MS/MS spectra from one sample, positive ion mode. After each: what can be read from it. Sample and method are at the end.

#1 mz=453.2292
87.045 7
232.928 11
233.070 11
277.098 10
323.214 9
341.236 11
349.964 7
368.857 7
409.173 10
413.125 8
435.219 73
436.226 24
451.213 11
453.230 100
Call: Mass differences fit H2O to 435.219. Low-mass fragments fit 87.045 C4H7O2+. Observed at 180 s.

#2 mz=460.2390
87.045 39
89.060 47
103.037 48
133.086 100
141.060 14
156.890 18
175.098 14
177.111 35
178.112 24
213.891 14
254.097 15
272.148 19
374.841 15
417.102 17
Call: Low-mass fragments fit 89.060 C4H9O2+, 87.045 C4H7O2+. Observed at 193 s.

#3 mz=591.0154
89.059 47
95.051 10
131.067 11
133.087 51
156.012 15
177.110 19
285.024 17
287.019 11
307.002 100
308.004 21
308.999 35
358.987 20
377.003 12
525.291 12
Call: Tentative composition C20H18Cl2N8NaO4S2+. A better scan would help confirm this. Observed at 207 s.

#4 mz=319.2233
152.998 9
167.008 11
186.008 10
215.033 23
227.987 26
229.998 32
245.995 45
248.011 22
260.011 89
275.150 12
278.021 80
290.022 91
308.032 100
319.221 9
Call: The ion is C18H32NaO3+. This ion alone may not settle the call. Much of the strong signal is not assigned to this ion. Observed at 428 s.

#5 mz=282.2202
68.054 4
79.060 4
93.069 4 C7H9+ (C13H19N lost)
134.096 92 C9H12N+ (C11H16 lost)
135.098 17
170.094 4
192.872 7
196.109 4
210.128 16 C15H16N+ (C5H12 lost)
210.881 7
211.135 19
212.139 5
215.886 4
282.221 100 C20H28N+ (precursor)
Call: [M+H]+ of C20H27N; probably DBDPA, CC(C)(C)c1ccc(Nc2ccc(C(C)(C)C)cc2)cc1 or a near isomer. Observed at 513 s.
Possible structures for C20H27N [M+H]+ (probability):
  DBDPA, CC(C)(C)c1ccc(Nc2ccc(C(C)(C)C)cc2)cc1: 0.43
  N-phenyl-4-(2,4,4-trimethylpentan-2-yl)aniline, CC(C)(C)CC(C)(C)c1ccc(Nc2ccccc2)cc1: 0.22
  none of these: 0.35

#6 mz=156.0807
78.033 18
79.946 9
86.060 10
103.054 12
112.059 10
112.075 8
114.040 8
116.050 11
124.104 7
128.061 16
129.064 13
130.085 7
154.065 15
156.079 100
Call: Likely formula C11H9N ([M+H]+, ion C11H10N+). Observed at 607 s.

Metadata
MS platform: maXis
Study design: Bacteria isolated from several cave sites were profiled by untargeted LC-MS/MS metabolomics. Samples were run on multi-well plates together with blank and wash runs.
Run type: blank
Study: Cave Bacteria Metabolic Profiling
